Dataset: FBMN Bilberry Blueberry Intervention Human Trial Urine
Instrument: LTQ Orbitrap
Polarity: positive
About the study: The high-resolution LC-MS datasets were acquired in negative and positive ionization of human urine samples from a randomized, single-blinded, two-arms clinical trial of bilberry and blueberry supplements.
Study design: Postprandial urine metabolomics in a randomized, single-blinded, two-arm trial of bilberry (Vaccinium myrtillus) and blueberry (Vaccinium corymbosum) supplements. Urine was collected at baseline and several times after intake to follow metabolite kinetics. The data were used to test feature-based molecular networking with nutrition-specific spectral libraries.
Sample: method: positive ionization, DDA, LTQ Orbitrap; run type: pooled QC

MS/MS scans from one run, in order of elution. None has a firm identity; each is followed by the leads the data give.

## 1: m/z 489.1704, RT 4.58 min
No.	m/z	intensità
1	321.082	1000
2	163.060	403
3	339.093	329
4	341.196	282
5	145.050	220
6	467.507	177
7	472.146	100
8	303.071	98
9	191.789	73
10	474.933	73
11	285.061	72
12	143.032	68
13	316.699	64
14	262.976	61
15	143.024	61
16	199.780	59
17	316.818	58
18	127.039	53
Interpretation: No formula scored well. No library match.

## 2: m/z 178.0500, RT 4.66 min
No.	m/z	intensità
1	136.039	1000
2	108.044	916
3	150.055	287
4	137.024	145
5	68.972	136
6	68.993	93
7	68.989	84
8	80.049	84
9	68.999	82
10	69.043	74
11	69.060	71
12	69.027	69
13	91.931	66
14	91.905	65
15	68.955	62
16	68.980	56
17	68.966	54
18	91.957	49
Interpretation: Ion formula probably C9H8NO3+. A better scan would help confirm this.
Fragment ions: 80.049 C5H6N+ (C4H2O3 lost) | 108.044 C6H6NO+ (C3H2O2 lost) | 136.039 C7H6NO2+ (C2H2O lost) | 137.024 C7H5O3+ (C2H3N lost) | 150.055 C8H8NO2+ (CO lost)

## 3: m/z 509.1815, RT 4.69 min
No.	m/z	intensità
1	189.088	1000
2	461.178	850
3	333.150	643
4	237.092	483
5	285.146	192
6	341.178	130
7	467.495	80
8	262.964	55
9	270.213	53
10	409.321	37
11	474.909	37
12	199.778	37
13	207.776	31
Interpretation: Neutral losses: CH4S to 461.178, C6H8O6 to 333.150. Formula candidates: C23H34NaO9S+ (score 0.09, explains 70%). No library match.

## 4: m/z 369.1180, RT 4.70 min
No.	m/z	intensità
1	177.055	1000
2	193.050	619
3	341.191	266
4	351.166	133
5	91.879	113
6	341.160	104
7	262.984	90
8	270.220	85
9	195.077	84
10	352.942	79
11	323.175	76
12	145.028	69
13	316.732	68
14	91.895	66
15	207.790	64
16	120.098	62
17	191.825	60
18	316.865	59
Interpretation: [M+H]+ of C17H20O9; a weak lead is 3-O-Feruloylquinic acid, COc1cc(C=CC(=O)OC2CC(O)(C(=O)O)CC(O)C2O)ccc1O or something close to it.
Fragment ions: 145.028 C9H5O2+ | 177.055 C10H9O3+ (C7H12O6 lost) | 193.050 C10H9O4+ (C7H12O5 lost)
Possible structures for C17H20O9 [M+H]+ (probability): 3-O-Feruloylquinic acid, COc1cc(C=CC(=O)OC2CC(O)(C(=O)O)CC(O)C2O)ccc1O: 32% | COc1ccc(C=CC(=O)OC2CC(O)(C(=O)O)CC(O)C2O)cc1O: 4% | 4-Feruloylquinic acid, COc1cc(C=CC(=O)OC2C(O)CC(O)(C(=O)O)CC2O)ccc1O: 3% | COc1cc(C=CC(=O)OC2CC(O)(OC=O)CC(O)C2O)ccc1O: 3% | something else: 58%

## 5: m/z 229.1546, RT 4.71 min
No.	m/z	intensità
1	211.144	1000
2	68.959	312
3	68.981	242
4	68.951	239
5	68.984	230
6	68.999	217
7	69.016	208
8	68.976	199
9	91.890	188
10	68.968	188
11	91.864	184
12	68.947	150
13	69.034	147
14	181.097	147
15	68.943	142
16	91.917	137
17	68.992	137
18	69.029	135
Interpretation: Ion formula probably C11H21N2O3+. Much of the strong signal is not assigned to this ion.

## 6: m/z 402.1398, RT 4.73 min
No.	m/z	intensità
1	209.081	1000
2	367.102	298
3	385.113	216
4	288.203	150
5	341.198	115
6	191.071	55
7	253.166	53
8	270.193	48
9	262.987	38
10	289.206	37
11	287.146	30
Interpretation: Likely formula C17H20O10 ([M+NH4]+, ion C17H24NO10+). A better scan would help confirm this.
Fragment ions: 209.081 C11H13O4+ (C6H11NO6 lost) | 367.102 C17H19O9+ (H2O + NH3 lost) | 385.113 C17H21O10+ (NH3 lost)

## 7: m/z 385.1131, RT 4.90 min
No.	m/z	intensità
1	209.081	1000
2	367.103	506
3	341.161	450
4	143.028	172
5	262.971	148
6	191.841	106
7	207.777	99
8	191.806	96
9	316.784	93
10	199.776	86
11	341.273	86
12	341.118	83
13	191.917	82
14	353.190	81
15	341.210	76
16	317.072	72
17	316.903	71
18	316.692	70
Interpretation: Ion formula probably C17H21O10+. A better scan would help confirm this.
Fragment ions: 209.081 C11H13O4+ (C6H8O6 lost) | 367.103 C17H19O9+ (H2O lost)

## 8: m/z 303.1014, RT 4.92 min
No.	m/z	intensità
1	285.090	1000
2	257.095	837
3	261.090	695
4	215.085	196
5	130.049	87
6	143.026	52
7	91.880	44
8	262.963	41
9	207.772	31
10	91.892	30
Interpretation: Neutral losses: H2O to 285.090, C2H2O to 261.090, CH2O2 to 257.095. Formula candidates: C20H15O3+ (score 0.94, explains 53%). Under C20H15O3+: fragment formulas: 285.090 C20H13O2+, 261.090 C18H13O2+, 257.095 C19H13O+, 215.085 C17H11+. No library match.

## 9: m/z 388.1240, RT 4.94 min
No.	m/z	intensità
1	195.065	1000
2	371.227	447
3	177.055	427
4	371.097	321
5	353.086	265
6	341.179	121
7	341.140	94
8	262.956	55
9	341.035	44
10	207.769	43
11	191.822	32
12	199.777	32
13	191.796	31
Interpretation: Ion formula probably C16H22NO10+.
Fragment ions: 177.055 C10H9O3+ | 195.065 C10H11O4+ (C6H11NO6 lost) | 353.086 C16H17O9+ (H2O + NH3 lost) | 371.097 C16H19O10+ (NH3 lost)

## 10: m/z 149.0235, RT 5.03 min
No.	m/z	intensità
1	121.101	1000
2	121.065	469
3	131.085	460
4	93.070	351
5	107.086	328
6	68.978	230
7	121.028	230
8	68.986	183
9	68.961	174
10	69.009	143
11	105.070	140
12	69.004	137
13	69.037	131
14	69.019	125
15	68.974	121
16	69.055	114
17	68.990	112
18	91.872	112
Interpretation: Neutral losses: CO to 121.028. No formula scored well. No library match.

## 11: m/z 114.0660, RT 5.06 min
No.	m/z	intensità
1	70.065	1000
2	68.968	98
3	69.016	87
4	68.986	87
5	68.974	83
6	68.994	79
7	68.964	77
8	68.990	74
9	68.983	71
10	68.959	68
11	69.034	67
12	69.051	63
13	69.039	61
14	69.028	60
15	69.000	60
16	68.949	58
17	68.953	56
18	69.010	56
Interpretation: Likely formula C4H7N3O ([M+H]+, ion C4H8N3O+).

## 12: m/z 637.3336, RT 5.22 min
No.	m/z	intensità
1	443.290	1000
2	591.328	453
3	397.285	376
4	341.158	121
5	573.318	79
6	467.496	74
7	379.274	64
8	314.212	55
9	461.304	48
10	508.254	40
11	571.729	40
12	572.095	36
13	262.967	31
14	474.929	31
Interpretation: Neutral losses: CH2O2 to 591.328. Formula candidates: C32H49N2O11+ (score 0.62, explains 75%). Under C32H49N2O11+: fragment formulas: 591.328 C31H47N2O9+, 573.318 C31H45N2O8+, 461.304 C31H41O3+, 443.290 C26H39N2O4+, 397.285 C25H37N2O2+, 379.274 C25H35N2O+, 341.158 C17H25O7+, 314.212 C20H28NO2+. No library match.

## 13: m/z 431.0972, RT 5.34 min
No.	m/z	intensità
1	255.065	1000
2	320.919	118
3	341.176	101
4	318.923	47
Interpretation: Ion formula probably C21H19O10+.
Fragment ions: 255.065 C15H11O4+ (C6H8O6 lost)

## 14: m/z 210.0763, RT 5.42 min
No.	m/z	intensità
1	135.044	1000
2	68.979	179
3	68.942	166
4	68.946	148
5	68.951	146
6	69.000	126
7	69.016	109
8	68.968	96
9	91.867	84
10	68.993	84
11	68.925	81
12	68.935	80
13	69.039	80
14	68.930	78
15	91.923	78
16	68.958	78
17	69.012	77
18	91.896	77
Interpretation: Ion formula probably C10H12NO4+.
Fragment ions: 135.044 C8H7O2+ (C2H5NO2 lost)

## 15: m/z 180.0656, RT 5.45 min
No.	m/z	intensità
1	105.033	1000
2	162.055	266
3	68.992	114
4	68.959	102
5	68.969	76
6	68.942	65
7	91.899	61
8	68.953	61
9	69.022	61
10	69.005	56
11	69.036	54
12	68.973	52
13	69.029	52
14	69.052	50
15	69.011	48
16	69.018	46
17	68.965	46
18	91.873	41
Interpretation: [M+H]+ of C9H9NO3; a weak lead is Hippuric acid, O=C(O)CNC(=O)c1ccccc1 or something close to it.
Fragment ions: 105.033 C7H5O+ (C2H5NO2 lost) | 162.055 C9H8NO2+ (H2O lost)

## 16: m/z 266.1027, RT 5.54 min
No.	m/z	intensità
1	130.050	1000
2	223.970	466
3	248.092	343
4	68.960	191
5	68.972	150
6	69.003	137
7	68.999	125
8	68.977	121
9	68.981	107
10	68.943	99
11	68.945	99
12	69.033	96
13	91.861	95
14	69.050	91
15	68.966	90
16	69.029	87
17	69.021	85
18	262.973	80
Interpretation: [M+H]+ of C13H15NO5; a weak lead is N-Phenylacetylglutamic acid, O=C(O)CCC(NC(=O)Cc1ccccc1)C(=O)O or something close to it. Class: Carboxylic acids and derivatives. A better scan would help confirm this.
Fragment ions: 69.033 C4H5O+ (C9H11NO4 lost) | 130.050 C5H8NO3+ (C8H8O2 lost) | 248.092 C13H14NO4+ (H2O lost)
Possible structures for C13H15NO5 [M+H]+ (probability): N-Phenylacetylglutamic acid, O=C(O)CCC(NC(=O)Cc1ccccc1)C(=O)O: 42% | something else: 58%

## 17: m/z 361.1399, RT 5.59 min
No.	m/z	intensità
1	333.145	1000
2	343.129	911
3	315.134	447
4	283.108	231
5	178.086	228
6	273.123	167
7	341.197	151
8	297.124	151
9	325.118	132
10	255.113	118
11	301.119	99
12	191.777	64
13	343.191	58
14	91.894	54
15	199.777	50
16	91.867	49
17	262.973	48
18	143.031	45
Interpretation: Likely formula C18H20N2O6 ([M+H]+, ion C18H21N2O6+).
Fragment ions: 178.086 C10H12NO2+ (C8H9NO4 lost) | 255.113 C15H15N2O2+ (C3H6O4 lost) | 273.123 C15H17N2O3+ (C3H4O3 lost) | 297.124 C17H17N2O3+ (CH2O2 + H2O lost) | 325.118 C18H17N2O4+ (2 H2O lost) | 333.145 C17H21N2O5+ (CO lost) | 343.129 C18H19N2O5+ (H2O lost)

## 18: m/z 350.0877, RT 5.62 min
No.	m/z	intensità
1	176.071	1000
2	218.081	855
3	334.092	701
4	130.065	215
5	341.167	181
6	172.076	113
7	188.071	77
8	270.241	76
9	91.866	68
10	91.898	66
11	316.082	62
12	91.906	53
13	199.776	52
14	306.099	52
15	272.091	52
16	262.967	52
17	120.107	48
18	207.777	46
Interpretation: Formula candidates: C17H20NO3S2+ (score 0.39, explains 56%); C16H16NO8+ (score 0.28, explains 59%). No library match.

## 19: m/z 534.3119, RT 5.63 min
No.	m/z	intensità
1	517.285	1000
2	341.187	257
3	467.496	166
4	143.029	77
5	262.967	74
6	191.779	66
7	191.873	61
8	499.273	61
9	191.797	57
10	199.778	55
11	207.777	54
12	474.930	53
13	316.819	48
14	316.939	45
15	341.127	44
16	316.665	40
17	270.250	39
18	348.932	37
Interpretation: Neutral losses: NH3 to 517.285. Formula candidates: C35H40N3O2+ (score 0.46, explains 34%). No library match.

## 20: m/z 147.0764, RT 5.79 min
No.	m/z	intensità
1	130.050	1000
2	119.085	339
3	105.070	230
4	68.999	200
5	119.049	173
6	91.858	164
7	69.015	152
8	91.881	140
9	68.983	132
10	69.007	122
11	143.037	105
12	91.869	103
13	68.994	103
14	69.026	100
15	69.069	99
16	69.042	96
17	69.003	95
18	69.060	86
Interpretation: Ion formula probably C5H11N2O3+. Much of the strong signal is not assigned to this ion.

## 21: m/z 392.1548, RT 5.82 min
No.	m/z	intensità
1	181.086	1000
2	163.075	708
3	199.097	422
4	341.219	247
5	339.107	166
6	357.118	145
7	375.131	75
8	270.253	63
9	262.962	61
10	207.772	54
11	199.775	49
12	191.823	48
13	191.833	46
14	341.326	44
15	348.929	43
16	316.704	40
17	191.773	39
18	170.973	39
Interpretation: Ion formula probably C16H26NO10+. A better scan would help confirm this.
Fragment ions: 163.075 C10H11O2+ | 181.086 C10H13O3+ | 199.097 C10H15O4+ (C6H11NO6 lost) | 339.107 C16H19O8+ (2 H2O + NH3 lost) | 357.118 C16H21O9+ (H2O + NH3 lost)

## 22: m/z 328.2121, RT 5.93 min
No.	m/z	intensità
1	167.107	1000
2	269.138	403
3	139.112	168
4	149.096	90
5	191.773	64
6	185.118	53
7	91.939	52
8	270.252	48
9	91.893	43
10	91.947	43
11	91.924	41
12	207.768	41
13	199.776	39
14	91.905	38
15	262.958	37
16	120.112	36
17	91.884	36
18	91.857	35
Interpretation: Ion formula probably C17H30NO5+. Another ion of the same compound would help confirm this.
Fragment ions: 139.112 C9H15O+ (C8H15NO4 lost) | 149.096 C10H13O+ (C7H17NO4 lost) | 167.107 C10H15O2+ (C7H15NO3 lost) | 269.138 C14H21O5+ (C3H9N lost)

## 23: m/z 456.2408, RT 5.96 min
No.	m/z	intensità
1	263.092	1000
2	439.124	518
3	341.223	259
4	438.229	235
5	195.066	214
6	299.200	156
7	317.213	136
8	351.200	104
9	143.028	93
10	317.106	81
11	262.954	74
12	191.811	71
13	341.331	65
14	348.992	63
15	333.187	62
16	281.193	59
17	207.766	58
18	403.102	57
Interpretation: Likely formula C23H37NO6S ([M+H]+, ion C23H38NO6S+). A better scan would help confirm this.
Fragment ions: 195.066 C10H11O4+ | 263.092 C14H15O5+ (C9H23NOS lost) | 281.193 C17H29OS+ (C6H9NO5 lost) | 299.200 C20H27O2+ (C3H11NO4S lost) | 317.106 C14H21O6S+ (C9H17N lost) | 317.213 C17H33O3S+ (C6H5NO3 lost) | 333.187 C20H29O2S+ (C3H9NO4 lost) | 438.229 C23H36NO5S+ (H2O lost)

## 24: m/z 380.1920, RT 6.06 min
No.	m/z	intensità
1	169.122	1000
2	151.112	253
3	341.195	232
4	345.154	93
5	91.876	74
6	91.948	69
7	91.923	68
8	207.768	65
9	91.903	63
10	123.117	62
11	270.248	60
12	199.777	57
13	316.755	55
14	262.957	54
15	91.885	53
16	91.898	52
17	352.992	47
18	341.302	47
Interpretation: Formula candidates: C16H30NO9+ (score 0.13, explains 34%). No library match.

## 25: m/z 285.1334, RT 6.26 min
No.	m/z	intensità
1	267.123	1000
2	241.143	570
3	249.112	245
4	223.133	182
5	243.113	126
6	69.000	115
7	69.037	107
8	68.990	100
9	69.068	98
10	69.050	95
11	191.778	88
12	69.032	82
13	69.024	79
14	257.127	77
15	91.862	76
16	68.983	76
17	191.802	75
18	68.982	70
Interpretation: The ion is C14H21O6+. A better scan would help confirm this.
Fragment ions: 223.133 C13H19O3+ (CH2O3 lost) | 241.143 C13H21O4+ (CO2 lost) | 249.112 C14H17O4+ (2 H2O lost) | 267.123 C14H19O5+ (H2O lost)
